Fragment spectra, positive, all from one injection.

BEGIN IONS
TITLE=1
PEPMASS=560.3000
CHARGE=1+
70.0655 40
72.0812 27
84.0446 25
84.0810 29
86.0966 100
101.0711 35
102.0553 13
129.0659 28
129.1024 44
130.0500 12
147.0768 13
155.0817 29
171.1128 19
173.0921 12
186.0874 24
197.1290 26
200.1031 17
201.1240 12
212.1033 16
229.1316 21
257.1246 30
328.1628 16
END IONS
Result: Ranked ion formulas (unconfirmed): C26H46N3O8S+ 0.27. Small ions: 173.0921 C7H13N2O3+, 171.1128 C8H15N2O2+, 155.0817 C7H11N2O2+, 147.0768 C5H11N2O3+, 130.0500 C5H8NO3+, 129.0659 C5H9N2O2+, 102.0553 C4H8NO2+, 101.0711 C4H9N2O+, 86.0966 C5H12N+, 84.0810 C5H10N+, 84.0446 C4H6NO+, 72.0812 C4H10N+, 70.0655 C4H8N+. Commonly read as 86.0966 (leucine or isoleucine immonium), 84.0810 (lysine or pipecolate immonium), 84.0446 (glutamate or glutamine fragment), though other structures fit. tR 31 s.

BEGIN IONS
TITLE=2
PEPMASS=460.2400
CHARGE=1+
70.0655 36 C4H8N+
72.0811 47 C4H10N+
84.0445 23 C4H6NO+
84.0809 42 C5H10N+
86.0966 100 C5H12N+
101.0711 27 C4H9N2O+
102.0550 11 C4H8NO2+
120.0656 10 C4H10NO3+
129.0659 8 C5H9N2O2+
129.1023 58
130.0501 10 C5H8NO3+
147.0767 10 C5H11N2O3+
157.1338 13 C8H17N2O+
185.1287 8 C9H17N2O2+
185.1651 22 C10H21N2O+
201.0870 15 C8H13N2O4+
213.0872 11 C9H13N2O4+
213.1599 9 C11H21N2O2+
215.1393 12 C10H19N2O3+
230.1138 29 C9H16N3O4+
231.0976 20 C9H15N2O5+
248.1244 13 C9H18N3O5+
END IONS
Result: Likely formula C19H33N5O8 ([M+H]+, ion C19H34N5O8+). tR 32 s.

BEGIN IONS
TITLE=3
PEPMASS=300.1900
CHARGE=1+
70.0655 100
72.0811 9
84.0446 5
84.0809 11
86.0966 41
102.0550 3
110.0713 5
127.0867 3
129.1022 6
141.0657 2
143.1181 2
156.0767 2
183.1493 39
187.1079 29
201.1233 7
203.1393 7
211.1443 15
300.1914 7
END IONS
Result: Small ions: 86.0966 C5H12N+, 84.0809 C5H10N+, 72.0811 C4H10N+, 70.0655 C4H8N+. Commonly read as 86.0966 (leucine or isoleucine immonium), 70.0655 (proline immonium), though other structures fit. tR 33 s.

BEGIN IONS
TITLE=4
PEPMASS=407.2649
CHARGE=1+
56.0500 11 C3H6N+
70.0655 52 C4H8N+
72.0811 29 C4H10N+
74.0604 14 C3H8NO+
84.0445 14 C4H6NO+
84.0809 42 C5H10N+
86.0966 100 C5H12N+
101.0710 13 C4H9N2O+
104.0529 57
110.0714 19 C5H8N3+
116.0707 11 C5H10NO2+
120.0809 80 C8H10N+
129.1023 43
130.0864 38 C6H12NO2+
136.0758 22 C8H10NO+
147.1129 60 C6H15N2O2+
173.1286 97 C8H17N2O2+
189.0869 9 C7H13N2O4+
201.1234 31 C9H17N2O3+
207.0801 33 C15H11O+
233.1650 39 C14H21N2O+
407.2707 22
END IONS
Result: [M+H]+ of C21H34N4O4; a weak lead is FIK, CCC(C)C(NC(=O)C(N)Cc1ccccc1)C(=O)NC(CCCCN)C(=O)O or something close to it. Likely class: Polypeptides. tR 33 s.
Possible structures for C21H34N4O4 [M+H]+ (probability): phenylalanylleucyllysine, CC(C)CC(NC(=O)C(N)Cc1ccccc1)C(=O)NC(CCCCN)C(=O)O (0.19) | FIK, CCC(C)C(NC(=O)C(N)Cc1ccccc1)C(=O)NC(CCCCN)C(=O)O (0.13) | leucylphenylalanyllysine, CC(C)CC(N)C(=O)NC(Cc1ccccc1)C(=O)NC(CCCCN)C(=O)O (0.03) | something else (0.65)

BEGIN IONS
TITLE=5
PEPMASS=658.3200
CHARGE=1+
70.0655 100 C4H8N+
72.0812 9 C4H10N+
84.0810 70 C5H10N+
86.0968 19 C5H12N+
98.0601 9 C5H8NO+
104.0529 9 C4H10NS+
110.0715 15 C5H8N3+
116.0706 5 C5H10NO2+
126.0552 10 C6H8NO2+
126.0915 39 C7H12NO+
129.1024 79
153.1026 22 C8H13N2O+
165.1391 18 C10H17N2+
187.1084 5 C8H15N2O3+
201.1060 23 C9H17N2OS+
208.1455 9 C11H18N3O+
226.1556 10 C11H20N3O2+
229.1008 14
244.1286 5
433.1765 10
530.2288 17 C22H36N5O8S+
658.3210 14 C28H48N7O9S+ precursor
END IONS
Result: Likely formula C28H47N7O9S ([M+H]+, ion C28H48N7O9S+). tR 33 s.
Possible structures for C28H47N7O9S [M+H]+ (probability): CSCCC(NC(=O)C1CCCN1C(=O)C1CCCN1C(=O)C(N)CCCCN)C(=O)NC(CC(=O)O)C(=O)NC(C)C(=O)O (in silico) (0.15) | something else (0.85)

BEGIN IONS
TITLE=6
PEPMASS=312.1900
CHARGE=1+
70.0655 100 C4H8N+
72.0811 8 C4H10N+
83.0606 4 C4H7N2+
84.0446 8 C4H6NO+
84.0809 4 C5H10N+
86.0966 10 C5H12N+
98.0601 5 C5H8NO+
101.0711 5 C4H9N2O+
110.0714 8 C5H8N3+
116.0708 6 C5H10NO2+
126.0551 6 C6H8NO2+
136.0758 9 C8H10NO+
156.0769 5 C6H10N3O2+
165.0551 4 C9H9O3+
169.1338 19 C9H17N2O+
182.0806 4
195.1125 4
196.1449 6 C10H18N3O+
197.1287 8 C10H17N2O2+
215.1394 64 C10H19N2O3+ (C5H7NO lost)
216.1425 4
312.1917 29 C15H26N3O4+ precursor
END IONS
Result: Likely formula C15H25N3O4 ([M+H]+, ion C15H26N3O4+). tR 33 s.

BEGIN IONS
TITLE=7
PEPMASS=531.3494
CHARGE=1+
70.0655 34 C4H8N+
72.0811 24 C4H10N+
84.0447 10 C4H6NO+
84.0810 100 C5H10N+
86.0966 49 C5H12N+
101.0711 14 C4H9N2O+
101.1075 12 C5H13N2+
129.1023 90
155.0818 8 C7H11N2O2+
157.1339 9 C8H17N2O+
159.0918 19 C10H11N2+
183.1493 13 C10H19N2O+
185.1286 10 C9H17N2O2+
185.1649 8 C10H21N2O+
187.1441 10 C9H19N2O2+
191.1030 17 C7H15N2O4+
197.1649 17 C11H21N2O+
204.1350 7 C8H18N3O3+
210.1604 7 C11H20N3O+
215.1394 17 C10H19N2O3+
341.2556 12 C17H33N4O3+
531.3558 19 C24H47N6O7+ precursor
END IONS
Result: Likely formula C24H46N6O7 ([M+H]+, ion C24H47N6O7+). Likely class: Carboxylic acids and derivatives. tR 31 s.

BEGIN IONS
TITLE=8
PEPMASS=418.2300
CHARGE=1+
70.0655 26 C4H8N+
72.0811 37 C4H10N+
74.0604 13 C3H8NO+
84.0446 12 C4H6NO+
84.0809 16 C5H10N+
86.0966 100 C5H12N+
87.0998 6
101.0711 12 C4H9N2O+
102.0551 7 C4H8NO2+
110.0713 18 C5H8N3+
116.0706 6 C5H10NO2+
129.1024 19
130.0498 7 C5H8NO3+
143.1182 14 C7H15N2O+
148.0606 7 C5H10NO4+
159.0766 6 C6H11N2O3+
171.1128 8 C8H15N2O2+
173.1287 10 C8H17N2O2+
185.1653 16 C10H21N2O+
187.0713 11 C7H11N2O4+
201.1236 8 C9H17N2O3+
215.1396 7 C10H19N2O3+
END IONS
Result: Best ion formula, uncertain: C17H32N5O7+. A better scan would help confirm this. tR 32 s.

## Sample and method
Sample origin: Mus musculus
MS platform: Q Exactive
Study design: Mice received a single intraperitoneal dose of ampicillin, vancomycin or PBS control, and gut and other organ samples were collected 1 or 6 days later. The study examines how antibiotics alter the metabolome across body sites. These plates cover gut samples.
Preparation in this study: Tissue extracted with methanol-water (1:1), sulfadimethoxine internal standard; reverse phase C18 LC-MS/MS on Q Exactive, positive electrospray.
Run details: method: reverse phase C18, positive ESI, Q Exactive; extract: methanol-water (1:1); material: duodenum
Project: ABX 3D Mouse Plates 1-16
